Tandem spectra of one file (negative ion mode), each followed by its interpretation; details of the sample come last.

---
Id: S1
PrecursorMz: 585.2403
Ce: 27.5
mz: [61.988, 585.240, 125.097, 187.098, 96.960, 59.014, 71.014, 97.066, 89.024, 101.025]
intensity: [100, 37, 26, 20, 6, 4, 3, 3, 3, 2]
By mass alone: 125.097 C8H13O-. Candidate ion formulas, none certain: C37H33N2O5- (score 0.24, explains 87%). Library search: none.

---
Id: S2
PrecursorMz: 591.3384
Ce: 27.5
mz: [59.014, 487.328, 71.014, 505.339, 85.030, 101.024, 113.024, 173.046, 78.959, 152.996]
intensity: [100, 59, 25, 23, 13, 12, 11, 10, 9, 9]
Likely formula C29H52O12 ([M-H]-, ion C29H51O12-). (p = 0.88).
Peak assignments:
  59.014: C2H3O2-
  71.014: C3H3O2-
  85.030: C4H5O2-
  101.024: C4H5O3-
  113.024: C5H5O3-
  173.046: C7H9O5-
  487.328: C26H47O8-
  505.339: C26H49O9-

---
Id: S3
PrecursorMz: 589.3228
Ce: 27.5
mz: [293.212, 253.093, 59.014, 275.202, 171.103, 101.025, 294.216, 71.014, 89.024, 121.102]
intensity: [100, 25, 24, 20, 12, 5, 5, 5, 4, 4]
Tentatively the lipid MGMG 19:3;O (C28H48O10, [M+HCOO]-). (p = 0.54).
Peak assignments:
  59.014: C2H3O2-
  71.014: C3H3O2-
  89.024: C3H5O3-
  101.025: C4H5O3-
  121.102: C9H13-
  171.103: C9H15O3-
  253.093: C9H17O8-
  275.202: C18H27O2-
  293.212: C18H29O3-

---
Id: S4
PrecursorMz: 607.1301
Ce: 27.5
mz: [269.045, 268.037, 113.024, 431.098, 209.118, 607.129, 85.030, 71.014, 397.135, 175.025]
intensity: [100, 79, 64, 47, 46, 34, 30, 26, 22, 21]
Likely formula C27H28O16 ([M-H]-, ion C27H27O16-).

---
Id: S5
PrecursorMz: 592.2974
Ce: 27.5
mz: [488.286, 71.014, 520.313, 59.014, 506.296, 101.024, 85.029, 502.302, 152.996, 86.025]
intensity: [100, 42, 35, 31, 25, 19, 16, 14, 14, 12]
Likely formula C27H47NO13 ([M-H]-, ion C27H46NO13-).

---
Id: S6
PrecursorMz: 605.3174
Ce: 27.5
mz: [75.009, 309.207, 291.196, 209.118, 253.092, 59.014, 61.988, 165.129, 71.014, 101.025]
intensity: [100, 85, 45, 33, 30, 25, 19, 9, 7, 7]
Ion formula C29H49O13-; adduct and structure open.

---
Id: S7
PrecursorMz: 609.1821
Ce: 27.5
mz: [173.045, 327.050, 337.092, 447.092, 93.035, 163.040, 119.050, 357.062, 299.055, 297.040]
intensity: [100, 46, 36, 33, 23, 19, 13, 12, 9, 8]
Tentative composition C28H33O15-. (p = 0.66).
Peak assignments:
  93.035: C6H5O-
  119.050: C8H7O-
  163.040: C9H7O3-
  173.045: C7H9O5-

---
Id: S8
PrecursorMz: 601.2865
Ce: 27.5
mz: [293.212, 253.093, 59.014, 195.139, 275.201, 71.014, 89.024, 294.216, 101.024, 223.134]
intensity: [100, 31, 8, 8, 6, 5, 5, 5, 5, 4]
By mass alone: 71.014 C3H3O2-, 59.014 C2H3O2-. No confident formula. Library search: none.

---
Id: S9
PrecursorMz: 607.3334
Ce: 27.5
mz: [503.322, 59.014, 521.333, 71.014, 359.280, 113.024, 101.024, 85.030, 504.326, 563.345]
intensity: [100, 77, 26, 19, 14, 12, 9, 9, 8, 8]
Likely formula C29H52O13 ([M-H]-, ion C29H51O13-).

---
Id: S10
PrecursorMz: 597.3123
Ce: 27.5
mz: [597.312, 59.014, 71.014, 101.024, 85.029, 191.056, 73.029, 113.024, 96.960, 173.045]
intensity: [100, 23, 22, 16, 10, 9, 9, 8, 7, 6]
Tentative composition C27H49O14-. (p = 0.89).
Peak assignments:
  59.014: C2H3O2-
  71.014: C3H3O2-
  73.029: C3H5O2-
  85.029: C4H5O2-
  101.024: C4H5O3-
  113.024: C5H5O3-
  173.045: C7H9O5-
  191.056: C7H11O6-
  597.312: C27H49O14- precursor

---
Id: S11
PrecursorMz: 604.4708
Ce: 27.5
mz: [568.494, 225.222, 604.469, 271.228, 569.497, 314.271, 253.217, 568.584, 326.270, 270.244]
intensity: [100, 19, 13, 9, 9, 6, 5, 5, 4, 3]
Ion formula C34H67ClNO5-; adduct and structure open.

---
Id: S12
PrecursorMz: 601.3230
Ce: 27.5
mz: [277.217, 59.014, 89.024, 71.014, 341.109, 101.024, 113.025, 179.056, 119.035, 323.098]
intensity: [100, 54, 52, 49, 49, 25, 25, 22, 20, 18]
Likely formula C30H50O12 ([M-H]-, ion C30H49O12-). (p = 0.98).
Peak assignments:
  59.014: C2H3O2-
  71.014: C3H3O2-
  89.024: C3H5O3-
  101.024: C4H5O3-
  113.025: C5H5O3-
  119.035: C4H7O4-
  179.056: C6H11O6-
Candidates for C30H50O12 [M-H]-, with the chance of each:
  CCC=CCC=CCC=CCCCCCCCC(=O)OCC1OC(OC2(CO)OC(CO)C(O)C2O)C(O)C(O)C1O 11%
  CCC=CCC=CCC=CCCCCCCCC(=O)OCC1OC(CO)(OC2OC(CO)C(O)C(O)C2O)C(O)C1O 4%
  something else 85%

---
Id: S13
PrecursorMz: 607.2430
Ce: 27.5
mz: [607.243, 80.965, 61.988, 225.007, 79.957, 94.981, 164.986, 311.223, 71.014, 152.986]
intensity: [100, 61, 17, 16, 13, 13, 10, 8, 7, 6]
Tentative composition C27H43O13S-. (p = 0.63).
Peak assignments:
  71.014: C3H3O2-
  80.965: HO3S-
  94.981: CH3O3S-
  152.986: C3H5O5S-
  164.986: C4H5O5S-
  225.007: C6H9O7S-
  311.223: C18H31O4-
  607.243: C27H43O13S- precursor

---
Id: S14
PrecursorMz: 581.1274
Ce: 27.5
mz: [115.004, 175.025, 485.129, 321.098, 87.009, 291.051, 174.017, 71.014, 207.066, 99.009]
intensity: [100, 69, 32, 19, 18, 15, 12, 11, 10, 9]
By mass alone: 115.004 C4H3O4-, 99.009 C4H3O3-, 87.009 C3H3O3-, 71.014 C3H3O2-. No confident formula. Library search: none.

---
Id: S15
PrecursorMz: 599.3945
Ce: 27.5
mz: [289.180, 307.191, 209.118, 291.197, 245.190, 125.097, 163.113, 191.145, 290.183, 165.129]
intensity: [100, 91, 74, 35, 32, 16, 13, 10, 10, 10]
Tentative composition C36H55O7-.

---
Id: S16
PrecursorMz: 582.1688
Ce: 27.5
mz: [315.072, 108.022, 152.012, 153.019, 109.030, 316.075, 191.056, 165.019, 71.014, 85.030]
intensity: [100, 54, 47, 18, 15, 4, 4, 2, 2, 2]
By mass alone: 109.030 C6H5O2-. No confident formula. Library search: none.

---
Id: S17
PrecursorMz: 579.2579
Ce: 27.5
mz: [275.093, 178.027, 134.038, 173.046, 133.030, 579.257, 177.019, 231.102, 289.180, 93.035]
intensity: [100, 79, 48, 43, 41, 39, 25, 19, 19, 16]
By mass alone: 93.035 C6H5O-. Commonly read as 93.035 (phenolate), though other structures fit. No confident formula. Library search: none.

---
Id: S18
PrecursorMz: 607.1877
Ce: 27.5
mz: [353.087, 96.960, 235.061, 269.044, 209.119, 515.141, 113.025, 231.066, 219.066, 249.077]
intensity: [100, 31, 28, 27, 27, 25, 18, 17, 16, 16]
Tentative composition C25H35O17-.

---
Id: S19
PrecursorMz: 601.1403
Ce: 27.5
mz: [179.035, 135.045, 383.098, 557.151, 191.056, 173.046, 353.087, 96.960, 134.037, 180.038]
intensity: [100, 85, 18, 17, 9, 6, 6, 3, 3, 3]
Likely formula C25H30O17 ([M-H]-, ion C25H29O17-). (p = 0.79).
Peak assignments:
  135.045: C8H7O2-
  173.046: C7H9O5-
  179.035: C9H7O4-
  191.056: C7H11O6-

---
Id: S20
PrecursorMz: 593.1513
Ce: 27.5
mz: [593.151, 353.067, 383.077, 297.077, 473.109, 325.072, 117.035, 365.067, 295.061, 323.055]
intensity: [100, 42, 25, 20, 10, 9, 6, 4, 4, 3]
Ion formula C27H29O15-; adduct and structure open.

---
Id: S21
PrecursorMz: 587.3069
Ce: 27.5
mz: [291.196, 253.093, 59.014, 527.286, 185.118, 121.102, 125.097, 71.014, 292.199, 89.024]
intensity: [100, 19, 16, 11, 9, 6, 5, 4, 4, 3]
Ion formula C29H47O12-; adduct and structure open.

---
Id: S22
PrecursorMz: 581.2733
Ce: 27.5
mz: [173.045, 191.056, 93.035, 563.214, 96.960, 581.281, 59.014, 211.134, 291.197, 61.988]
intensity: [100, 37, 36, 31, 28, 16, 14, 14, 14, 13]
By mass alone: 93.035 C6H5O-, 59.014 C2H3O2-. Commonly read as 93.035 (phenolate), though other structures fit. No confident formula. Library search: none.

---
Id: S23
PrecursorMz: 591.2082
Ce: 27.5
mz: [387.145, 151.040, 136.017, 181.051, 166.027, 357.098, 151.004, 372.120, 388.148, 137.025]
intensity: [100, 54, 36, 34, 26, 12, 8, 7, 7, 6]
Likely formula C29H36O13 ([M-H]-, ion C29H35O13-). Likely class: Lignan glycosides. (p = 0.99).
Peak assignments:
  136.017: C7H4O3-•
  137.025: C7H5O3-
  151.040: C8H7O3-
  166.027: C8H6O4-•
  181.051: C9H9O4-

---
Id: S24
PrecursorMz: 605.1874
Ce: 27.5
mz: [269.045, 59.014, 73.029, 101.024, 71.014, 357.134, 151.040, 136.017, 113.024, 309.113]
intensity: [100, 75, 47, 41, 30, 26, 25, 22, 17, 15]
Likely formula C29H34O14 ([M-H]-, ion C29H33O14-). (p = 0.94).
Peak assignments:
  59.014: C2H3O2-
  71.014: C3H3O2-
  73.029: C3H5O2-
  101.024: C4H5O3-
  113.024: C5H5O3-
  136.017: C7H4O3-•
  151.040: C8H7O3-

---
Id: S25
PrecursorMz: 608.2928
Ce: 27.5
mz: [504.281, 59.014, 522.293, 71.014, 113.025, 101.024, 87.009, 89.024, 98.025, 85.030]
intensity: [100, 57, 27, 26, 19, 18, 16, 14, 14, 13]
Ion formula C27H46NO14-; adduct and structure open. (p = 0.99).
Peak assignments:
  59.014: C2H3O2-
  71.014: C3H3O2-
  85.030: C4H5O2-
  87.009: C3H3O3-
  89.024: C3H5O3-
  98.025: C4H4NO2-
  101.024: C4H5O3-
  113.025: C5H5O3-
  522.293: C24H44NO11-

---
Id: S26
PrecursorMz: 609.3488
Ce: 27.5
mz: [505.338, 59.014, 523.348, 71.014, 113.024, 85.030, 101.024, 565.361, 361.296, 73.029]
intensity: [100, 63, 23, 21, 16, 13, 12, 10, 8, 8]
Likely formula C29H54O13 ([M-H]-, ion C29H53O13-). (p = 0.86).
Peak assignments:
  59.014: C2H3O2-
  71.014: C3H3O2-
  73.029: C3H5O2-
  85.030: C4H5O2-
  101.024: C4H5O3-
  113.024: C5H5O3-
  565.361: C28H53O11-

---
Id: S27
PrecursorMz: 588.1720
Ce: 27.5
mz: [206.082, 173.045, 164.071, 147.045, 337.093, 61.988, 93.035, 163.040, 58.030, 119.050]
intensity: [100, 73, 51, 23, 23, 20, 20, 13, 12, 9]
By mass alone: 119.050 C8H7O-, 93.035 C6H5O-, 58.030 C2H4NO-. Commonly read as 93.035 (phenolate), though other structures fit. No confident formula. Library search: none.

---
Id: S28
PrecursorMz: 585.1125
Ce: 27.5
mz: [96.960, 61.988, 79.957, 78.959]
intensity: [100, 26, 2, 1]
Likely inorganic or metal-containing ion. (p = 0.65).

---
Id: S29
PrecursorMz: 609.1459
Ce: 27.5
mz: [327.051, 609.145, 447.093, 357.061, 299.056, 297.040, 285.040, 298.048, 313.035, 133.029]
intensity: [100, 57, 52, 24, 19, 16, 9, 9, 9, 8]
Ion formula C27H29O16-; adduct and structure open.

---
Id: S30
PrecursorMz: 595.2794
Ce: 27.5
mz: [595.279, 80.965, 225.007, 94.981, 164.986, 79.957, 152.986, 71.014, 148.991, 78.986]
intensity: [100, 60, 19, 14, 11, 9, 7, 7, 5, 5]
Tentatively the lipid SQMG 18:2;O (C27H48O12S, [M-H]-). (p = 0.51).
Peak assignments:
  71.014: C3H3O2-
  78.986: CH3O2S-
  80.965: HO3S-
  94.981: CH3O3S-
  148.991: C4H5O4S-
  152.986: C3H5O5S-
  164.986: C4H5O5S-
  225.007: C6H9O7S-
  595.279: C27H47O12S- precursor

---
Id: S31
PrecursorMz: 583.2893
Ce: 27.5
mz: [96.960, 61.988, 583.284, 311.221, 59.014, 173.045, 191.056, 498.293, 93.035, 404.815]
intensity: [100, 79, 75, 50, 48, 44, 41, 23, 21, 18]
By mass alone: 93.035 C6H5O-, 59.014 C2H3O2-. Commonly read as 93.035 (phenolate), though other structures fit. No confident formula. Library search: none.

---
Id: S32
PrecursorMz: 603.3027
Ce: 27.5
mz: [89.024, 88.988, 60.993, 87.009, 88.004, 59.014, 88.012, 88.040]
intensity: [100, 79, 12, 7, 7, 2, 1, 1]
By mass alone: 89.024 C3H5O3-, 87.009 C3H3O3-. Commonly read as 89.024 (lactate), though other structures fit. No confident formula. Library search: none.

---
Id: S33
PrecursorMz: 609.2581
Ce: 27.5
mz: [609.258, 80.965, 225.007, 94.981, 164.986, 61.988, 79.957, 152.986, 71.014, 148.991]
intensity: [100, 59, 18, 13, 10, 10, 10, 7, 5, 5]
By mass alone: 71.014 C3H3O2-. No confident formula. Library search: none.

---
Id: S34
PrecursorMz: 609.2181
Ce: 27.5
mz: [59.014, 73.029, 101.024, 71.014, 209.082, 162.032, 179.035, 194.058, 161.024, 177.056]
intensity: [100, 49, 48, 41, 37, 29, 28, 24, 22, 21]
Likely formula C29H38O14 ([M-H]-, ion C29H37O14-). (p = 0.77).
Peak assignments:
  59.014: C2H3O2-
  71.014: C3H3O2-
  73.029: C3H5O2-
  101.024: C4H5O3-
  161.024: C9H5O3-
  162.032: C9H6O3-•
  177.056: C10H9O3-
  179.035: C9H7O4-
  194.058: C10H10O4-•
  209.082: C11H13O4-

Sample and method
Organism listed for the study: Broussonetia papyrifera
Acquired on: Q Exactive
Dataset: Reference metabolome of Broussonetia papyrifera, several tissues, redundant spectra removed
